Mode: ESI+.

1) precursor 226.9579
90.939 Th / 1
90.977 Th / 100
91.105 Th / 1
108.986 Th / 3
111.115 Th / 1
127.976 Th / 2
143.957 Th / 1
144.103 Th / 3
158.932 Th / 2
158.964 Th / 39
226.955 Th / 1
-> Likely inorganic or metal-containing ion. This scan alone may not settle the call. Elutes at 10.2 min.

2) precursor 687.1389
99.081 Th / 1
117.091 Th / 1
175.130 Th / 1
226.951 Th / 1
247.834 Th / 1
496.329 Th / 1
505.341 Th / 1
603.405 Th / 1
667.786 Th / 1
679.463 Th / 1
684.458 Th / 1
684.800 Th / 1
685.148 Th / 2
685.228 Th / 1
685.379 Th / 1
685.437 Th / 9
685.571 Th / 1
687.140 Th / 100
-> Fragments with one fitting formula: 117.091 C6H13O2+, 99.081 C6H11O+. Elutes at 10.2 min.

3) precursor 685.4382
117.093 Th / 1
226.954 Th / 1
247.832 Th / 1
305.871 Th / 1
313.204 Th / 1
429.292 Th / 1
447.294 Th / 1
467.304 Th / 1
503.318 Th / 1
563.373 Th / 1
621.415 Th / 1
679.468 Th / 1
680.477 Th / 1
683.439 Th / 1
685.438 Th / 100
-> Tentative composition C42H63NaO4P+. This ion alone may not settle the call. Elutes at 10.3 min.

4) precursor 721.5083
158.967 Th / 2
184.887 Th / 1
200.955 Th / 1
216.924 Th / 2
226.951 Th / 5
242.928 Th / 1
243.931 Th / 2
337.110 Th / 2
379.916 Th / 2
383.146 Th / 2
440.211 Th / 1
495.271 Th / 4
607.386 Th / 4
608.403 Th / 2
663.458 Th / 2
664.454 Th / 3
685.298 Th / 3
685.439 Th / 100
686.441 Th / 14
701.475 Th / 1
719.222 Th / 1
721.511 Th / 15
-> Tentative composition C44H70N2O4P+. This ion alone may not settle the call. Some main peaks are unassigned, so the spectrum may be mixed. Elutes at 10.3 min.

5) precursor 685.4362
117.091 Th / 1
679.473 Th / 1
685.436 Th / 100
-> Tentative composition C42H63NaO4P+. This ion alone may not settle the call. Elutes at 10.3 min.

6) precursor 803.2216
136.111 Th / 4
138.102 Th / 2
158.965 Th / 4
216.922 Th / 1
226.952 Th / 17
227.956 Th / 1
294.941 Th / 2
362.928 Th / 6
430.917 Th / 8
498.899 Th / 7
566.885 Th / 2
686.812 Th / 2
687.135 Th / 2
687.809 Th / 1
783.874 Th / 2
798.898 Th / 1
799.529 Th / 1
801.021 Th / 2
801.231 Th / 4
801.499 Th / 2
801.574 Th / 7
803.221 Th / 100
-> Fragments with one fitting formula: 136.111 C9H14N+. Elutes at 10.3 min.

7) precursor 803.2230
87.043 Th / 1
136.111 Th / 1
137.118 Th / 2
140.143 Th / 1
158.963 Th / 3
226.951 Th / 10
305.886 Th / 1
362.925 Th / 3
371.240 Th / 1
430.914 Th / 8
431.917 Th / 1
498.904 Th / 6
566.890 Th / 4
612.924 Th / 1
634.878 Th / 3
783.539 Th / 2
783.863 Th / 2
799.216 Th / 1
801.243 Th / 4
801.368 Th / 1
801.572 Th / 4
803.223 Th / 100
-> Fragments with one fitting formula: 140.143 C9H18N+, 136.111 C9H14N+. Elutes at 10.3 min.

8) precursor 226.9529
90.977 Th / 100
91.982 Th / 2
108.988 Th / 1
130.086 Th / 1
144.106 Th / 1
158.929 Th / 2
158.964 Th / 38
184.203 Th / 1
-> Reads as salt cluster ion (C3HO4F3Na3+). Elutes at 10.3 min.

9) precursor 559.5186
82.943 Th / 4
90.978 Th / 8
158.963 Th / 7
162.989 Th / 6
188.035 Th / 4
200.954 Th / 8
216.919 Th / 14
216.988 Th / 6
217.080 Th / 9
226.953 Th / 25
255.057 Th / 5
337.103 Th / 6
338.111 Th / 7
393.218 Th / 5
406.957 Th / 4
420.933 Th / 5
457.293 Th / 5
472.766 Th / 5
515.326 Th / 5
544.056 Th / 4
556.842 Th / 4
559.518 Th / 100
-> Tentative composition C34H68N2NaO2+. This ion alone may not settle the call. Elutes at 10.4 min.

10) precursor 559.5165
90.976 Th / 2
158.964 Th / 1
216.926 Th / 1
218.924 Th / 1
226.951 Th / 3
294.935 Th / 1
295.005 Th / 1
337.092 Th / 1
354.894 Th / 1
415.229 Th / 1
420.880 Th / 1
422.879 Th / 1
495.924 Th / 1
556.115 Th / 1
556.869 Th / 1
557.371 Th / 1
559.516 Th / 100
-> Tentative composition C34H68N2NaO2+. This ion alone may not settle the call. Elutes at 10.4 min.

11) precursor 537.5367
90.975 Th / 4
129.946 Th / 2
184.896 Th / 3
200.948 Th / 4
226.951 Th / 3
232.898 Th / 2
256.257 Th / 2
281.295 Th / 11 <C18H37N2+>
282.278 Th / 100 <C18H36NO+>
283.062 Th / 3
283.281 Th / 9
284.241 Th / 2
284.286 Th / 5
299.308 Th / 16
300.311 Th / 5
310.317 Th / 5
383.011 Th / 2
389.189 Th / 3
404.918 Th / 3
535.321 Th / 2
535.364 Th / 4
537.537 Th / 42 <C34H69N2O2+ (precursor)>
-> Tentatively N-[2-(hexadecanoylamino)ethyl]hexadecanamide, CCCCCCCCCCCCCCCC(=O)NCCNC(=O)CCCCCCCCCCCCCCC or a related isomer (C34H68N2O2, [M+H]+). Elutes at 10.4 min.
Possible structures for C34H68N2O2 [M+H]+ (probability): N-[2-(hexadecanoylamino)ethyl]hexadecanamide, CCCCCCCCCCCCCCCC(=O)NCCNC(=O)CCCCCCCCCCCCCCC (0.68); other (0.32)

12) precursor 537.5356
75.985 Th / 1
90.978 Th / 1
129.990 Th / 2
158.966 Th / 1
200.949 Th / 1
226.952 Th / 4
230.981 Th / 1
264.915 Th / 1
281.292 Th / 16
282.228 Th / 3
282.279 Th / 100 <C18H36NO+>
282.734 Th / 1
283.281 Th / 22
284.286 Th / 4
285.285 Th / 2
299.304 Th / 24 <C18H39N2O+>
300.307 Th / 7
310.310 Th / 3
334.964 Th / 1
337.114 Th / 2
535.332 Th / 2
537.535 Th / 65 <C34H69N2O2+ (precursor)>
-> Tentatively N-[2-(hexadecanoylamino)ethyl]hexadecanamide, CCCCCCCCCCCCCCCC(=O)NCCNC(=O)CCCCCCCCCCCCCCC or a related isomer (C34H68N2O2, [M+H]+). This scan alone may not settle the call. Elutes at 10.4 min.
Possible structures for C34H68N2O2 [M+H]+ (probability): N-[2-(hexadecanoylamino)ethyl]hexadecanamide, CCCCCCCCCCCCCCCC(=O)NCCNC(=O)CCCCCCCCCCCCCCC (0.70); other (0.30)

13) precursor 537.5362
129.990 Th / 2
200.952 Th / 1
226.947 Th / 1
232.893 Th / 1
254.251 Th / 1
265.956 Th / 1
281.294 Th / 22 <C18H37N2+>
282.077 Th / 1
282.234 Th / 1
282.278 Th / 100 <C18H36NO+>
283.283 Th / 17
284.287 Th / 3
299.303 Th / 17
300.308 Th / 4
504.330 Th / 1
522.325 Th / 1
537.536 Th / 58 <C34H69N2O2+ (precursor)>
-> Tentatively N-[2-(hexadecanoylamino)ethyl]hexadecanamide, CCCCCCCCCCCCCCCC(=O)NCCNC(=O)CCCCCCCCCCCCCCC or a related isomer (C34H68N2O2, [M+H]+). This scan alone may not settle the call. Elutes at 10.5 min.
Possible structures for C34H68N2O2 [M+H]+ (probability): N-[2-(hexadecanoylamino)ethyl]hexadecanamide, CCCCCCCCCCCCCCCC(=O)NCCNC(=O)CCCCCCCCCCCCCCC (0.70); other (0.30)

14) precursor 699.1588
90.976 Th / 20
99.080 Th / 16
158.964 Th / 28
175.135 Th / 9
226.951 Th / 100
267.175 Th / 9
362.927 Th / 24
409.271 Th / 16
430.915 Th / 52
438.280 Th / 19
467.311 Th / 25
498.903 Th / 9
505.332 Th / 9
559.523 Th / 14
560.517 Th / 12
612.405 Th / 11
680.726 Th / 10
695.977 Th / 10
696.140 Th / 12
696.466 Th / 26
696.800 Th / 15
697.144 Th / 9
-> Fragments with one fitting formula: 99.080 C6H11O+. Elutes at 10.5 min.

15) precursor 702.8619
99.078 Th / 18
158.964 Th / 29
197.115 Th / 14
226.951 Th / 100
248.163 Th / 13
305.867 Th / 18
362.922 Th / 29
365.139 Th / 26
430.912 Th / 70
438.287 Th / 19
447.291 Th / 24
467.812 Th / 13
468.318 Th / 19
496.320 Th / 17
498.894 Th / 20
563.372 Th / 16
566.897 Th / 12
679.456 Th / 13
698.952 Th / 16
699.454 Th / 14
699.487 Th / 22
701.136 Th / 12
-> Reads as salt cluster ion (C10H6O16F6Na9+). This scan alone may not settle the call. Elutes at 10.5 min.

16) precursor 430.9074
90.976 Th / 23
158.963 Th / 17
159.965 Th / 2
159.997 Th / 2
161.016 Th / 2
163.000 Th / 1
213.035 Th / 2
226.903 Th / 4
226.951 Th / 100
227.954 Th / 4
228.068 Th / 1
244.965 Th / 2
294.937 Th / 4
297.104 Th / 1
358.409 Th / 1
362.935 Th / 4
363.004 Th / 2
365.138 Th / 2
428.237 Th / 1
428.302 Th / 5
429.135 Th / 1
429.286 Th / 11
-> Likely inorganic or metal-containing ion. Elutes at 10.6 min.

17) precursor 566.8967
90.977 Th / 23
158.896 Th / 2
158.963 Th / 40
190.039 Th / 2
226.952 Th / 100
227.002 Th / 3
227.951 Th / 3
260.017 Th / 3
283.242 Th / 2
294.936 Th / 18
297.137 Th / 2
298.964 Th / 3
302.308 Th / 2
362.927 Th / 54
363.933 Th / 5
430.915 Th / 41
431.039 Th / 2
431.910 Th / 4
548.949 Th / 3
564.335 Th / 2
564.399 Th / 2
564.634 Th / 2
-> Likely inorganic or metal-containing ion. Elutes at 10.7 min.

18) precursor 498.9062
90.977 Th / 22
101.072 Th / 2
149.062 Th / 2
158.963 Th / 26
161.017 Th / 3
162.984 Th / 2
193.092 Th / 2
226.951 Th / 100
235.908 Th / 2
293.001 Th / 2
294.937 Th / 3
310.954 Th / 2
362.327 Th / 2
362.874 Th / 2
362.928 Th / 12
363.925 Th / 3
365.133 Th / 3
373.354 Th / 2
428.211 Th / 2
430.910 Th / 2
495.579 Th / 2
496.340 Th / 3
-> Likely inorganic or metal-containing ion. Elutes at 10.7 min.

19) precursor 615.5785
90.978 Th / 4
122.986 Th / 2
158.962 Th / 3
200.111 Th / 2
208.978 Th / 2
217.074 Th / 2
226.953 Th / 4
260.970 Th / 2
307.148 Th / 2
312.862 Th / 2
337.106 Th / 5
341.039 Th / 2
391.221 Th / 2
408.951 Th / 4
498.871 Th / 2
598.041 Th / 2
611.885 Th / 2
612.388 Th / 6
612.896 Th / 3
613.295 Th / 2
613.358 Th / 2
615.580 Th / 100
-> Tentative composition C38H76N2NaO2+. This ion alone may not settle the call. Elutes at 10.8 min.

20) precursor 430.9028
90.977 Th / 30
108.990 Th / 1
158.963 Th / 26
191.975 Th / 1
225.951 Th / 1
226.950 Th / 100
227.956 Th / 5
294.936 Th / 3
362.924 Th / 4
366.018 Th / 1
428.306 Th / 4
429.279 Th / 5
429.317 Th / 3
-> Likely inorganic or metal-containing ion. Elutes at 10.8 min.

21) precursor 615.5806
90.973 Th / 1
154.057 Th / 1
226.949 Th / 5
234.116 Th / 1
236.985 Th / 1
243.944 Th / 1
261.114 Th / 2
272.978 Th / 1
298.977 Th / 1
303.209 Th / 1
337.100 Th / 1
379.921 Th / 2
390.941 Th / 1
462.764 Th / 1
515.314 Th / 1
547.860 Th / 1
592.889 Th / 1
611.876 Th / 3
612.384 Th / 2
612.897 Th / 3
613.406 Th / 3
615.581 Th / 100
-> Tentative composition C38H76N2NaO2+. This ion alone may not settle the call. Elutes at 10.8 min.

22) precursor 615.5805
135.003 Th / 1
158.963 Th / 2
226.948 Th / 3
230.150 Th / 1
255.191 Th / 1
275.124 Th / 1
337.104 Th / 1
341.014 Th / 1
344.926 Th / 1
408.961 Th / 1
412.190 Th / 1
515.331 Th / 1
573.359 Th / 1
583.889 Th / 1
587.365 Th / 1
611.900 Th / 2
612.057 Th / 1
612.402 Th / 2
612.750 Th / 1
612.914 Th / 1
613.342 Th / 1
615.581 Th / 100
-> Tentative composition C38H76N2NaO2+. This ion alone may not settle the call. Elutes at 10.8 min.

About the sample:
Organism or sample type: Homo sapiens
MS platform: maXis
Study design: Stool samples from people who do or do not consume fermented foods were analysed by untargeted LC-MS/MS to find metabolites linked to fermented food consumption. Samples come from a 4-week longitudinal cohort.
Sample metadata: material: feces
Study: Danone fermentation study
Tags: fecal, fermentation, fermented foods
Accession: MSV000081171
